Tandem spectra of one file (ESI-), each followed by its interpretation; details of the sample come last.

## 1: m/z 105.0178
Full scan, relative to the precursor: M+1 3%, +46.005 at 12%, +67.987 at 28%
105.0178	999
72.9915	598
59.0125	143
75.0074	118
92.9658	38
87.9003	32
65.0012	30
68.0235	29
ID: Precursor loses CH2O to 75.0074, CH4O to 72.9915, CH2O2 to 59.0125. tR 125 s. Energy setting: 30.

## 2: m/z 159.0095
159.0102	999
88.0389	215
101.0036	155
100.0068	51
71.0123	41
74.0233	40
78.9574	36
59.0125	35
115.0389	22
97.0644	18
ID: Not annotated. tR 129 s. Energy setting: 30.

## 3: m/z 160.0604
88.0387	999	C3H6NO2- loss of C3H4O2
101.0035	339
160.0613	330	precursor
71.0123	161	C3H3O2- loss of C3H7NO2
100.0074	91
69.9793	71
59.0125	60	C2H3O2- loss of C4H7NO2
73.0283	41	C3H5O2- loss of C3H5NO2
116.0342	34
74.0233	32
ID: C6H10NO4-; most likely C6H11NO4 as [M-H]-. No structure assigned. Confidence 0.72. tR 130 s. Energy setting: 30.

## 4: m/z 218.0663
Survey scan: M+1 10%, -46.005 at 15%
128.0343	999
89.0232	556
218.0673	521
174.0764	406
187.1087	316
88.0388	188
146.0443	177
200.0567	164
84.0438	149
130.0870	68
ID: Precursor loses C5H7NO3 to 89.0232. tR 130 s. Energy setting: 30.

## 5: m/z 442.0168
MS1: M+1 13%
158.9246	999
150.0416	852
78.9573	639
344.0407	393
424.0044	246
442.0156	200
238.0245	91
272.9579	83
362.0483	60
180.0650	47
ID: Ion formula C10H14N5O11P2-; adduct and structure open. tR 131 s. Energy setting: 30.

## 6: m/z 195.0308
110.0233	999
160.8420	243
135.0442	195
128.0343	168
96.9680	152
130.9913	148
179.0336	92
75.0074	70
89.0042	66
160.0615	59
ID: No annotation. tR 131 s. Energy setting: 30.

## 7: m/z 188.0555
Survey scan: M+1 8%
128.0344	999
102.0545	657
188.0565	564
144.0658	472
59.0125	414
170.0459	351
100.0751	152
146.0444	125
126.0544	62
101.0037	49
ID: Precursor loses C2H2O to 146.0444, C2H4O2 to 128.0344, C3H2O3 to 102.0545, C5H7NO3 to 59.0125. tR 132 s. Energy setting: 30.

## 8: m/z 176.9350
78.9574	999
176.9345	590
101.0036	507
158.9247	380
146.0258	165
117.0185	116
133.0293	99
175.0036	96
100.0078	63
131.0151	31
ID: Precursor loses H3PO4 to 78.9574. tR 132 s. Energy setting: 30.

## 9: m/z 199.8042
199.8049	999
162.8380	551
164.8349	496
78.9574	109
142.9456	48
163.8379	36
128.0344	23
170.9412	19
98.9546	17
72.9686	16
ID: Reads as inorganic or metal-containing ion. Confidence 0.80. tR 134 s. Energy setting: 30.

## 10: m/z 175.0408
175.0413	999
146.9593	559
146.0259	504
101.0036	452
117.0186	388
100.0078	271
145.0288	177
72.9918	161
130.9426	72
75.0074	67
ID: Precursor loses CH2O to 145.0288, C2H5NO2 to 100.0078. tR 135 s. Energy setting: 30.

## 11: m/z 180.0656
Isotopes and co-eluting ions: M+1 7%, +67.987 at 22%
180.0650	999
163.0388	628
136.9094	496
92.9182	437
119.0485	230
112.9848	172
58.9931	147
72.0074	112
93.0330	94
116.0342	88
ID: C9H10NO3-; most likely C9H11NO3 as [M-H]-. No structure assigned. tR 136 s. Energy setting: 30.

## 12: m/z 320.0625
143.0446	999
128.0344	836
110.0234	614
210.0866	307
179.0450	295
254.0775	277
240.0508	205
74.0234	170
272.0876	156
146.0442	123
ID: C11H14NO10-; most likely C11H15NO10 as [M-H]-. No structure assigned. tR 137 s. Energy setting: 30.

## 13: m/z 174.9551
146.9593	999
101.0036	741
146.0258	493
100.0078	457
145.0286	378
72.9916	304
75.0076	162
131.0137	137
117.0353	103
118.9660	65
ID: Precursor loses CO to 146.9593. tR 137 s. Energy setting: 30.

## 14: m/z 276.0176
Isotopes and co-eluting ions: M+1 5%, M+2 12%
186.0208	999	C7H8NO3S- loss of C2H2O4
248.0219	578	C8H10NO6S- loss of CO
230.0116	307	C8H8NO5S- loss of CH2O2
103.9190	195
204.0314	184	C7H10NO4S- loss of C2O3
130.0870	48
92.0945	32
68.9312	31
ID: Tentative composition C9H10NO7S-. Confidence 0.67. tR 140 s. Energy setting: 30.

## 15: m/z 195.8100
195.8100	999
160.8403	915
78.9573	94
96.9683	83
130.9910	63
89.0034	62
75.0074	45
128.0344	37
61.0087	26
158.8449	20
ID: Reads as inorganic or metal-containing ion. Confidence 0.80. tR 145 s. Energy setting: 30.

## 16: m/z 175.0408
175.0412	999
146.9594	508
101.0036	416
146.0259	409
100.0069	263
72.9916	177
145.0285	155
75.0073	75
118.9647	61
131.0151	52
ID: Precursor loses CH2O to 145.0285, C2H5NO2 to 100.0069. tR 145 s. Energy setting: 30.

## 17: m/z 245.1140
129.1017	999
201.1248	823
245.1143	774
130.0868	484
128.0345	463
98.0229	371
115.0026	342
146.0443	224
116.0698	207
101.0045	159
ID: Precursor loses C5H7NO3 to 116.0698. tR 146 s. Energy setting: 30.

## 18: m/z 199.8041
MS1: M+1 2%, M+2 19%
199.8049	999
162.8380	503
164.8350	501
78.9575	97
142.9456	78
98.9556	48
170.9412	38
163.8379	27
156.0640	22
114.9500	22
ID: Reads as inorganic or metal-containing ion. Confidence 0.80. tR 146 s. Energy setting: 30.

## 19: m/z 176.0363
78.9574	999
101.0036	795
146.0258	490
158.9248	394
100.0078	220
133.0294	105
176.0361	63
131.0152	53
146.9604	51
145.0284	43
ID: Precursor loses HNCO to 133.0294, C2H5NO2 to 101.0036. tR 148 s. Energy setting: 30.

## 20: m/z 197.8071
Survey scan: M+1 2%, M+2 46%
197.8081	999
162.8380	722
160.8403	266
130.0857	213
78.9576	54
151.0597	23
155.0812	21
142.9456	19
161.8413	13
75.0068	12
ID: Reads as inorganic or metal-containing ion. This scan alone may not settle the call. Confidence 0.78. tR 155 s. Energy setting: 30.

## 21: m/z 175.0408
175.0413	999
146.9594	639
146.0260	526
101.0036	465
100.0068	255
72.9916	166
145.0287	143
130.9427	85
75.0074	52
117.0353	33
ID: Precursor loses CH2O to 145.0287, C2H5NO2 to 100.0068. tR 156 s. Energy setting: 30.

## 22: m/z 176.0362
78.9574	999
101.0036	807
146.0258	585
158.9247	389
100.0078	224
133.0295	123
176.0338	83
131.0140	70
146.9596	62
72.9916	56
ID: Precursor loses HNCO to 133.0295, C2H5NO2 to 101.0036. tR 159 s. Energy setting: 30.

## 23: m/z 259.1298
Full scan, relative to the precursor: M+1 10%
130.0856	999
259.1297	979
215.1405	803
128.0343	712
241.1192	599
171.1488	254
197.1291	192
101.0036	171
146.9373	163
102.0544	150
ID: Precursor loses C5H7NO3 to 130.0856. tR 165 s. Energy setting: 30.

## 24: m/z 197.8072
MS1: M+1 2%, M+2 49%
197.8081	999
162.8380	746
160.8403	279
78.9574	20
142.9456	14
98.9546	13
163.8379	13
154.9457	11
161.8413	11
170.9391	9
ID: Reads as inorganic or metal-containing ion. Confidence 0.80. tR 165 s. Energy setting: 30.

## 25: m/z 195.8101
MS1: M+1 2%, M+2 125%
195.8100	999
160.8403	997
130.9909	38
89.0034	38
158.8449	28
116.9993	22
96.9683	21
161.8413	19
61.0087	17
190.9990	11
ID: Reads as inorganic or metal-containing ion. Confidence 0.80. tR 166 s. Energy setting: 30.

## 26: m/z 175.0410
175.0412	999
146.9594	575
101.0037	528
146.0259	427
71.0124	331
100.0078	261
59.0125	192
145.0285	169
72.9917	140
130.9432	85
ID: Precursor loses CH2O to 145.0285, C2H5NO2 to 100.0078. tR 166 s. Energy setting: 30.

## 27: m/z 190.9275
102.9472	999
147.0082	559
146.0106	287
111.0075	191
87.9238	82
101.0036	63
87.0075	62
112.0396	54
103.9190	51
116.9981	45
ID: Reads as inorganic or metal-containing ion. This scan alone may not settle the call. Confidence 0.78. tR 167 s. Energy setting: 30.

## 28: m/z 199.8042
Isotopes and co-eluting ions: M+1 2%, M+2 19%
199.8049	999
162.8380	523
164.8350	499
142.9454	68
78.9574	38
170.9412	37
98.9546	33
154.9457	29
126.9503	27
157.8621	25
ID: Reads as inorganic or metal-containing ion. Confidence 0.80. tR 167 s. Energy setting: 30.

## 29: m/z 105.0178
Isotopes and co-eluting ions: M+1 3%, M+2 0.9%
105.0179	999	precursor
72.9917	532	C2HO3- loss of CH4O
59.0125	142	C2H3O2- loss of CH2O2
75.0074	132	C2H3O3- loss of CH2O
ID: Tentative composition C3H5O4-. Confidence 0.85. tR 169 s. Energy setting: 30.

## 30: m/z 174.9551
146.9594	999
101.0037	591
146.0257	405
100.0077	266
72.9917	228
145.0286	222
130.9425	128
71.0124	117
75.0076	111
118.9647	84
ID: Precursor loses CO to 146.9594. tR 170 s. Energy setting: 30.

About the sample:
Organism: Homo sapiens
Mass spectrometer: Agilent 6545 QTOF
Extract: 80% methanol
Strain: MDA-MB-231
Genotype: control (empty vector)
Material: breast cancer cells
Run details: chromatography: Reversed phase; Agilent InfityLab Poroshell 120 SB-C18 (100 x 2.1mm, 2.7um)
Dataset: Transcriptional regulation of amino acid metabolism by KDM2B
